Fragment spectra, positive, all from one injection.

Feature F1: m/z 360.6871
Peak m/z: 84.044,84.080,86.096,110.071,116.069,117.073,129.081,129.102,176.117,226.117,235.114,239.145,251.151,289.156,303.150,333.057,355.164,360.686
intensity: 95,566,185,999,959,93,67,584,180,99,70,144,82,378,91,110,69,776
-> Low-mass fragments fit 116.069 C5H10NO2+, 86.096 C5H12N+, 84.080 C5H10N+, 84.044 C4H6NO+. Commonly read as 86.096 (leucine or isoleucine immonium), 84.080 (lysine or pipecolate immonium), though other structures fit. tR 81 s.

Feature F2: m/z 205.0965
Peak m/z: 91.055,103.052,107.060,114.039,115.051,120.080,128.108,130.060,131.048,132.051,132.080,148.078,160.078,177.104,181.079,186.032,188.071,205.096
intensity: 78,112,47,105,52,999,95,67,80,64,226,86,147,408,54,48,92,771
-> [M+H]+ of C11H12N2O2; a weak lead is O=C1CNC(=O)C(Cc2ccccc2)N1 or something close to it. Estimated probability 0.54. tR 82 s.
Structure candidates for C11H12N2O2 [M+H]+, most likely first: O=C1CNC(=O)C(Cc2ccccc2)N1 (0.54) | something else (0.46)
Assigned peaks: 91.055 C7H7+ | 103.052 C8H7+ | 107.060 C6H7N2+ (C5H6O2 lost) | 115.051 C4H7N2O2+ (C7H6 lost) | 120.080 C8H10N+ (C3H3NO2 lost) | 131.048 C9H7O+ (C2H6N2O lost) | 132.080 C9H10N+ (C2H3NO2 lost) | 188.071 C11H10NO2+ (NH3 lost) | 205.096 C11H13N2O2+ (precursor)

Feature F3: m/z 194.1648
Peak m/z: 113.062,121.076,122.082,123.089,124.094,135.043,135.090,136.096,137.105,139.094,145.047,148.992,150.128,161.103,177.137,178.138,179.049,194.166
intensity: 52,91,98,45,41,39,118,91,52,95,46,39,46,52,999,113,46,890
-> C11H20N3+; most likely C11H19N3 as [M+H]+. No structure assigned. Estimated probability 0.89. tR 85 s.
Assigned peaks: 121.076 C7H9N2+ (C4H11N lost) | 135.090 C8H11N2+ (C3H9N lost) | 150.128 C10H16N+ (CH4N2 lost) | 177.137 C11H17N2+ (NH3 lost) | 194.166 C11H20N3+ (precursor)

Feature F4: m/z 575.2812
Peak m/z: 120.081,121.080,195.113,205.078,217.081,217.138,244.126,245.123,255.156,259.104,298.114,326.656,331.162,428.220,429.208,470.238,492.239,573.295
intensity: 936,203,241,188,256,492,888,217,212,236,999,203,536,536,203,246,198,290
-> [M+H]+ of C27H38N6O8; a weak lead is NC(=O)CCC(NC(=O)C1CCCN1C(=O)C1CCCN1C(=O)C(N)Cc1ccccc1)C(=O)NC(CO)C(=O)O or something close to it. Class: Polypeptides. This scan alone may not settle the call. Estimated probability 0.69. tR 76 s.
Structure candidates for C27H38N6O8 [M+H]+, most likely first: NC(=O)CCC(NC(=O)C1CCCN1C(=O)C1CCCN1C(=O)C(N)Cc1ccccc1)C(=O)NC(CO)C(=O)O (0.69) | something else (0.31)
Assigned peaks: 120.081 C8H10N+ | 195.113 C10H15N2O2+ | 217.138 C7H17N6O2+ | 245.123 C9H17N4O4+ | 259.104 C9H15N4O5+ | 298.114 C11H16N5O5+ | 470.238 C24H32N5O5+ | 492.239 C23H34N5O7+ (C4H5NO lost)

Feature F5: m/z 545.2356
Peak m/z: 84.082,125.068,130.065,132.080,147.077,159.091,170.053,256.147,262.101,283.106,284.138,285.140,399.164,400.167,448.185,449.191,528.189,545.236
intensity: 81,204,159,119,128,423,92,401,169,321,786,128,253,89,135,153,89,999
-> Tentative composition C25H33N6O8+. Estimated probability 0.61. tR 78 s.
Structure candidates for C25H32N6O8 [M+H]+, most likely first: NC(=O)CCC(NC(=O)C(CC(=O)O)NC(=O)C(Cc1c[nH]c2ccccc12)NC(=O)C1CCCN1)C(=O)O (in silico) (0.08) | NC(=O)CCC(NC(=O)C(Cc1c[nH]c2ccccc12)NC(=O)C1CCCN1)C(=O)NC(CC(=O)O)C(=O)O (in silico) (0.03) | something else (0.89)
Assigned peaks: 130.065 C9H8N+ | 132.080 C9H10N+ | 147.077 C5H11N2O3+ | 159.091 C10H11N2+ | 256.147 C8H22N3O6+ | 283.106 C16H15N2O3+ | 284.138 C16H18N3O2+ | 545.236 C25H33N6O8+ (precursor)

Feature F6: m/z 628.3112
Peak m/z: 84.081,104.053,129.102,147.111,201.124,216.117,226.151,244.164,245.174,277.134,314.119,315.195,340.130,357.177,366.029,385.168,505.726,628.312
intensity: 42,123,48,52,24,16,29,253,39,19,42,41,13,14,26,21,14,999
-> C27H46N7O8S+; most likely C27H45N7O8S as [M+H]+. No structure assigned. Estimated probability 0.90. tR 77 s.
Structure candidates for C27H45N7O8S [M+H]+, most likely first: CSCCC(NC(=O)C(C)NC(=O)C1CCC(=O)N1)C(=O)NC(C)C(=O)N1CCCC1C(=O)NC(CCCCN)C(=O)O (in silico) (0.20) | something else (0.80)
Assigned peaks: 84.081 C5H10N+ | 104.053 C4H10NS+ | 129.102 C6H13N2O+ | 201.124 C9H17N2O3+ | 216.117 C9H18N3OS+ | 226.151 C6H20N5O4+ | 244.164 C11H22N3O3+ | 628.312 C27H46N7O8S+ (precursor)

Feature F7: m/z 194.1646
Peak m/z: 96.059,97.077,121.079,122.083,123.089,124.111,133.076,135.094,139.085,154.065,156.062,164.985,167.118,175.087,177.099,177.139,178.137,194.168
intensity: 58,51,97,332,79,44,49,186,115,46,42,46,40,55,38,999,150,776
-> Ranked ion formulas (unconfirmed): C11H20N3+ (score 0.69, explains 33%). Top candidate: [M+H]+ of C11H19N3. If C11H20N3+: peaks explained: 177.139 C11H17N2+, 124.111 C8H14N+, 97.077 C5H9N2+. tR 83 s.

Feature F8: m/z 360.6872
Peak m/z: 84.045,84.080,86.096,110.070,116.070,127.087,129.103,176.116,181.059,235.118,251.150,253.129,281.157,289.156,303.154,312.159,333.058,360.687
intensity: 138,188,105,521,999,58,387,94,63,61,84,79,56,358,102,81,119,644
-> Low-mass fragments fit 116.070 C5H10NO2+, 86.096 C5H12N+, 84.080 C5H10N+, 84.045 C4H6NO+. Commonly read as 84.080 (lysine or pipecolate immonium), though other structures fit. tR 83 s.

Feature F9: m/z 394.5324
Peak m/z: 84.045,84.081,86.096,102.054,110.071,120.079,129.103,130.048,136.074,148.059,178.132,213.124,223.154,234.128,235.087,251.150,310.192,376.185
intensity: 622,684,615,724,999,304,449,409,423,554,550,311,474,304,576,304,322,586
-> Low-mass fragments fit 129.103 C6H13N2O+, 102.054 C4H8NO2+, 86.096 C5H12N+, 84.081 C5H10N+, 84.045 C4H6NO+. Commonly read as 86.096 (leucine or isoleucine immonium), 84.081 (lysine or pipecolate immonium), 84.045 (glutamate or glutamine fragment), though other structures fit. tR 75 s.

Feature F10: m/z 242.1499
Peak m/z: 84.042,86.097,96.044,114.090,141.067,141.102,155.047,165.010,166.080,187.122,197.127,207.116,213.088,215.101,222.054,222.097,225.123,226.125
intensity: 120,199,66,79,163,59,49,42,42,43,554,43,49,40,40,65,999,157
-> C11H20N3O3+; most likely C11H19N3O3 as [M+H]+. No structure assigned. Estimated probability 0.73. tR 78 s.
Structure candidates for C11H19N3O3 [M+H]+, most likely first: CC(C)CC1NC(=O)C(CCC(N)=O)NC1=O (0.19) | CCCCN(CC(N)=O)C(=O)C1CNC(=O)C1 (0.03) | something else (0.78)
Assigned peaks: 86.097 C5H12N+ | 96.044 C5H6NO+ | 114.090 C6H12NO+ | 141.102 C7H13N2O+ | 197.127 C10H17N2O2+ (CH3NO lost) | 225.123 C11H17N2O3+ (NH3 lost)

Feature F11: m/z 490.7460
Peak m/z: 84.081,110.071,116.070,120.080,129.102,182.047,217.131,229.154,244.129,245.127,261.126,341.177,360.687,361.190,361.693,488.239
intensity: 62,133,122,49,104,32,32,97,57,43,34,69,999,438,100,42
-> Low-mass fragments fit 116.070 C5H10NO2+, 84.081 C5H10N+. tR 85 s.

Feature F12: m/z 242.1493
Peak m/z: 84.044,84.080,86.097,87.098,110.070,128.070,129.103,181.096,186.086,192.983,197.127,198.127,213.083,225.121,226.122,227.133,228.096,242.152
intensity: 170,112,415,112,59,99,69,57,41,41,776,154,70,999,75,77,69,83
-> The ion is C11H20N3O3+. Class: Carboxylic acids and derivatives. This scan alone may not settle the call. Estimated probability 0.97. tR 76 s.
Assigned peaks: 84.044 C4H6NO+ | 84.080 C5H10N+ | 86.097 C5H12N+ | 110.070 C5H8N3+ | 128.070 C6H10NO2+ | 129.103 C6H13N2O+ | 181.096 C9H13N2O2+ (C2H7NO lost) | 186.086 C7H12N3O3+ (C4H8 lost) | 197.127 C10H17N2O2+ (CH3NO lost) | 225.121 C11H17N2O3+ (NH3 lost) | 242.152 C11H20N3O3+ (precursor)

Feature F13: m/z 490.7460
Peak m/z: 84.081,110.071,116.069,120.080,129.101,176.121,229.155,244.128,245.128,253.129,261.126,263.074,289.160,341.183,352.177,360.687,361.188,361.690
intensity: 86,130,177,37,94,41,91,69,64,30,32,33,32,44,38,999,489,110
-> Low-mass fragments fit 116.069 C5H10NO2+, 84.081 C5H10N+. tR 87 s.

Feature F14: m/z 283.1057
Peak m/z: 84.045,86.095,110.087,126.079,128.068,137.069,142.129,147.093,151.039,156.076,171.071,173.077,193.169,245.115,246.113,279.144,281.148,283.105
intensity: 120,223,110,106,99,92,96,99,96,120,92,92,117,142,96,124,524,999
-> The ion is C14H16N2NaO3+. Another ion of the same compound would help confirm this. tR 83 s.

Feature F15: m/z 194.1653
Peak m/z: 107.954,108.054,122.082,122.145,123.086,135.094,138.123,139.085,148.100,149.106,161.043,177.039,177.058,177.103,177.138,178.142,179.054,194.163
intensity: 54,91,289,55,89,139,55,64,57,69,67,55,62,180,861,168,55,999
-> C11H20N3+; most likely C11H19N3 as [M+H]+. No structure assigned. This scan alone may not settle the call. Estimated probability 0.84. tR 83 s.
Assigned peaks: 108.054 C5H6N3+ (C6H14 lost) | 149.106 C9H13N2+ (C2H7N lost) | 177.138 C11H17N2+ (NH3 lost) | 194.163 C11H20N3+ (precursor)

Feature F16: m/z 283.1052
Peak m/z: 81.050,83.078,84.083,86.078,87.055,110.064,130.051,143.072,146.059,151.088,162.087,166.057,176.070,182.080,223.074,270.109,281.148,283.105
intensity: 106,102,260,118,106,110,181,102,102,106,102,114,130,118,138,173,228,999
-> The ion is C14H16N2NaO3+. Another ion of the same compound would help confirm this. tR 81 s.

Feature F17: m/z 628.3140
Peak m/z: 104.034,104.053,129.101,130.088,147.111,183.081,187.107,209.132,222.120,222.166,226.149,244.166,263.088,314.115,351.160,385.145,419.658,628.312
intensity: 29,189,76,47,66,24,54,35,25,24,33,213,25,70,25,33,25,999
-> C27H46N7O8S+; most likely C27H45N7O8S as [M+H]+. No structure assigned. Class: Polypeptides. This scan alone may not settle the call. Estimated probability 0.90. tR 75 s.
Structure candidates for C27H45N7O8S [M+H]+, most likely first: CSCCC(NC(=O)C(C)NC(=O)C1CCC(=O)N1)C(=O)NC(C)C(=O)N1CCCC1C(=O)NC(CCCCN)C(=O)O (in silico) (0.18) | something else (0.82)
Assigned peaks: 104.034 C3H6NO3+ | 104.053 C4H10NS+ | 129.101 C6H13N2O+ | 187.107 C8H15N2O3+ | 226.149 C6H20N5O4+ | 244.166 C11H22N3O3+ | 628.312 C27H46N7O8S+ (precursor)

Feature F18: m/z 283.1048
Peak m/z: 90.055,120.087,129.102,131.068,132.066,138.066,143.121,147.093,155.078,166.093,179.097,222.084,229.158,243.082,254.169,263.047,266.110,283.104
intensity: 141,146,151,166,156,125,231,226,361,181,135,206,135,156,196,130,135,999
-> The ion is C14H16N2NaO3+. Another ion of the same compound would help confirm this. tR 85 s.

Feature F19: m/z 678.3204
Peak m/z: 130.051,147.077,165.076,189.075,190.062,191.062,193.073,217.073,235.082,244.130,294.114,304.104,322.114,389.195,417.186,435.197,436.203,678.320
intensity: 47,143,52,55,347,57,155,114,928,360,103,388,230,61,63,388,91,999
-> Tentative composition C29H44N9O10+. Estimated probability 0.84. tR 87 s.
Assigned peaks: 130.051 C5H8NO3+ | 147.077 C5H11N2O3+ | 678.320 C29H44N9O10+ (precursor)

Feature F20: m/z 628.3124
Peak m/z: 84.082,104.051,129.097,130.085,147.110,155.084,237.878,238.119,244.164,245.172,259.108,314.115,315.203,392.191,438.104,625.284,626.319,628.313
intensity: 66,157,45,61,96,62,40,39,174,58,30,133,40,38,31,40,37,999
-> C27H46N7O8S+; most likely C27H45N7O8S as [M+H]+. No structure assigned. Class: Polypeptides. This scan alone may not settle the call. Estimated probability 0.90. tR 76 s.
Structure candidates for C27H45N7O8S [M+H]+, most likely first: CSCCC(NC(=O)C(C)NC(=O)C1CCC(=O)N1)C(=O)NC(C)C(=O)N1CCCC1C(=O)NC(CCCCN)C(=O)O (in silico) (0.18) | something else (0.82)
Assigned peaks: 84.082 C5H10N+ | 104.051 C7H6N+ | 130.085 C6H12NO2+ | 155.084 C12H11+ | 244.164 C11H22N3O3+ | 628.313 C27H46N7O8S+ (precursor)

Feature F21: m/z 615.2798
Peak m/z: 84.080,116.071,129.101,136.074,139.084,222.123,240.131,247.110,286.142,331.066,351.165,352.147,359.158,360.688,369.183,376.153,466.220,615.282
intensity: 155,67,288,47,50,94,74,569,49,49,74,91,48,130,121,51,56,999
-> C26H43N6O9S+; most likely C26H42N6O9S as [M+H]+. No structure assigned. Estimated probability 0.76. tR 86 s.
Assigned peaks: 84.080 C5H10N+ | 116.071 C5H10NO2+ | 129.101 C6H13N2O+ | 222.123 C11H16N3O2+ | 615.282 C26H43N6O9S+ (precursor)

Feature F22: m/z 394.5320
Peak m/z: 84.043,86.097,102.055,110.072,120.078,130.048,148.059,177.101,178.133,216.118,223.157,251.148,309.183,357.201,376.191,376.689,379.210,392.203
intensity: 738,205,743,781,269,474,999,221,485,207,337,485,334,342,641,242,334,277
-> Low-mass fragments fit 102.055 C4H8NO2+, 86.097 C5H12N+. Commonly read as 86.097 (leucine or isoleucine immonium), though other structures fit. tR 76 s.

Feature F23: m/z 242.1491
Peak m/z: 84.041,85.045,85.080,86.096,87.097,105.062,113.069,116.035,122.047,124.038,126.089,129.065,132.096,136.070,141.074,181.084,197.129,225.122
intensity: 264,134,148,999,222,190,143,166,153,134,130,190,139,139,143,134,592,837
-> [M+H]+ of C11H19N3O3; a weak lead is CC(C)CC1NC(=O)C(CCC(N)=O)NC1=O or something close to it. This scan alone may not settle the call. Estimated probability 0.62. tR 79 s.
Structure candidates for C11H19N3O3 [M+H]+, most likely first: CC(C)CC1NC(=O)C(CCC(N)=O)NC1=O (0.62) | something else (0.38)
Assigned peaks: 86.096 C5H12N+ | 113.069 C5H9N2O+ | 116.035 C4H6NO3+ | 124.038 C6H6NO2+ | 126.089 C7H12NO+ | 129.065 C5H9N2O2+ | 136.070 C3H10N3O3+ | 197.129 C10H17N2O2+ (CH3NO lost) | 225.122 C11H17N2O3+ (NH3 lost)

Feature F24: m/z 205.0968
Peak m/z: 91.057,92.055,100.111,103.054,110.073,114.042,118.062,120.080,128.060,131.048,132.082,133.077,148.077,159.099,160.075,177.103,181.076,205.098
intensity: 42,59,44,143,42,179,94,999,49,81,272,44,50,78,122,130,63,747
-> [M+H]+ of C11H12N2O2; a weak lead is O=C1CNC(=O)C(Cc2ccccc2)N1 or something close to it. Estimated probability 0.55. tR 81 s.
Structure candidates for C11H12N2O2 [M+H]+, most likely first: O=C1CNC(=O)C(Cc2ccccc2)N1 (0.55) | something else (0.45)
Assigned peaks: 103.054 C8H7+ | 120.080 C8H10N+ (C3H3NO2 lost) | 131.048 C9H7O+ (C2H6N2O lost) | 132.082 C9H10N+ (C2H3NO2 lost) | 160.075 C10H10NO+ (CH3NO lost) | 177.103 C10H13N2O+ (CO lost) | 205.098 C11H13N2O2+ (precursor)

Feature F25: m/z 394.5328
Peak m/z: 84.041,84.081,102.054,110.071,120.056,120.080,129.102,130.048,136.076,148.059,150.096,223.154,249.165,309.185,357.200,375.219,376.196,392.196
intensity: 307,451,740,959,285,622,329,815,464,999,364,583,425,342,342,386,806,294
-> Low-mass fragments fit 102.054 C4H8NO2+, 84.081 C5H10N+. Commonly read as 84.081 (lysine or pipecolate immonium), though other structures fit. tR 74 s.

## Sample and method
Organism: Escherichia coli
Mass spectrometer: maXis 4G
Sample: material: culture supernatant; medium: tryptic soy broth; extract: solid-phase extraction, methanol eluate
Title: AMG Bloom Attack
Tags: bacteria, cultures, bloom
